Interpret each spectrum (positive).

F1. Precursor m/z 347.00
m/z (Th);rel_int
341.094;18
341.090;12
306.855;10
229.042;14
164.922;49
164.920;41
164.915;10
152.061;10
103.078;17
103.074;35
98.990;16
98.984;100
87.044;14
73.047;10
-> Likely inorganic or metal-containing ion. A better scan would help confirm this. Observed at 84 s.

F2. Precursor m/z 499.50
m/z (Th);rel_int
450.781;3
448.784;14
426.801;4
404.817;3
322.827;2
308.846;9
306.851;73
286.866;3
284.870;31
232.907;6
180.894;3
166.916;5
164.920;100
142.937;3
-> Likely inorganic or metal-containing ion. Observed at 85 s.

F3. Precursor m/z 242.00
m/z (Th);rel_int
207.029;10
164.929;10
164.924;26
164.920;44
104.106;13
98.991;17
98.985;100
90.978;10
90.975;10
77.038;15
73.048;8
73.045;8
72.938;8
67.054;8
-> Likely inorganic or metal-containing ion. A better scan would help confirm this. Observed at 85 s.

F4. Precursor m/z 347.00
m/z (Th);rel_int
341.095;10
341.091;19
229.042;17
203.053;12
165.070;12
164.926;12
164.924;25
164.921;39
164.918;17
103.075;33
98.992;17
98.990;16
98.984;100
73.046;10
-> Likely inorganic or metal-containing ion. A better scan would help confirm this. Observed at 85 s.

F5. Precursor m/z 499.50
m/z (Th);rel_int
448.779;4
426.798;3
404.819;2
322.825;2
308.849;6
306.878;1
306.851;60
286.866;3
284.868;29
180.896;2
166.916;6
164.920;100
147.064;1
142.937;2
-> Likely inorganic or metal-containing ion. Observed at 85 s.

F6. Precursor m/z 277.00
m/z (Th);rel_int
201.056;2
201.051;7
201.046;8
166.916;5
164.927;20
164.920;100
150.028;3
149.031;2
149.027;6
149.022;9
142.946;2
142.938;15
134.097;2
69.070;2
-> Likely inorganic or metal-containing ion. A better scan would help confirm this. Observed at 85 s.

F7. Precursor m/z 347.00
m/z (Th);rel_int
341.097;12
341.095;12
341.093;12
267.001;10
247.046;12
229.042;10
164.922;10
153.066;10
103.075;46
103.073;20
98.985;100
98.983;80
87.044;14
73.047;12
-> Likely inorganic or metal-containing ion. A better scan would help confirm this. Observed at 85 s.

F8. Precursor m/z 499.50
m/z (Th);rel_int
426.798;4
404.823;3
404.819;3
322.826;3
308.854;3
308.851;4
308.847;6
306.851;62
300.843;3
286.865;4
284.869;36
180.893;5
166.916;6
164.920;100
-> Likely inorganic or metal-containing ion. Observed at 85 s.

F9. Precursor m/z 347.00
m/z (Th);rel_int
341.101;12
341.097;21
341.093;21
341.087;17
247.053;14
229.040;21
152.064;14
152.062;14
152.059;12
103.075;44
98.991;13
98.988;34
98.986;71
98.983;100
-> Likely inorganic or metal-containing ion. A better scan would help confirm this. Observed at 86 s.

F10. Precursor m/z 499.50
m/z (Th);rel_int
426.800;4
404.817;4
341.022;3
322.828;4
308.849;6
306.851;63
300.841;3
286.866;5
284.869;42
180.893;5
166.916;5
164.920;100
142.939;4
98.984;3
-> Likely inorganic or metal-containing ion. Observed at 86 s.

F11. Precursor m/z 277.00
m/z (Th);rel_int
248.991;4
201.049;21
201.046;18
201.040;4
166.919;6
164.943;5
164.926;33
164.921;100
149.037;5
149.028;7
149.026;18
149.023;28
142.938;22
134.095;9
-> Likely inorganic or metal-containing ion. A better scan would help confirm this. Observed at 86 s.

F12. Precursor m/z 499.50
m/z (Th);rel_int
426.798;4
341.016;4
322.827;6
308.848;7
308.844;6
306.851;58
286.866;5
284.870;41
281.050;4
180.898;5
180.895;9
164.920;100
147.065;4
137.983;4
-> Likely inorganic or metal-containing ion. Observed at 86 s.

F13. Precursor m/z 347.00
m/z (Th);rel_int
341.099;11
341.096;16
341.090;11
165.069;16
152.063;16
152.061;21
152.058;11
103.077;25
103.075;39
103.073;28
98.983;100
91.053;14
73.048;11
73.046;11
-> Small ions: 103.075 C5H11O2+. Observed at 86 s.

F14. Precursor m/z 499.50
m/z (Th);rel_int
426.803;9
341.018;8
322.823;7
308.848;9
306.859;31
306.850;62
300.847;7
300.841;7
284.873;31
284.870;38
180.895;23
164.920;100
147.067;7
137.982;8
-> Likely inorganic or metal-containing ion. Observed at 86 s.

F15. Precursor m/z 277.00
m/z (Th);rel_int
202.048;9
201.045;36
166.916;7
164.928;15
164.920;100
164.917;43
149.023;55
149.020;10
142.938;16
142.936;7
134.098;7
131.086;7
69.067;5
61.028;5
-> Likely inorganic or metal-containing ion. A better scan would help confirm this. Observed at 87 s.

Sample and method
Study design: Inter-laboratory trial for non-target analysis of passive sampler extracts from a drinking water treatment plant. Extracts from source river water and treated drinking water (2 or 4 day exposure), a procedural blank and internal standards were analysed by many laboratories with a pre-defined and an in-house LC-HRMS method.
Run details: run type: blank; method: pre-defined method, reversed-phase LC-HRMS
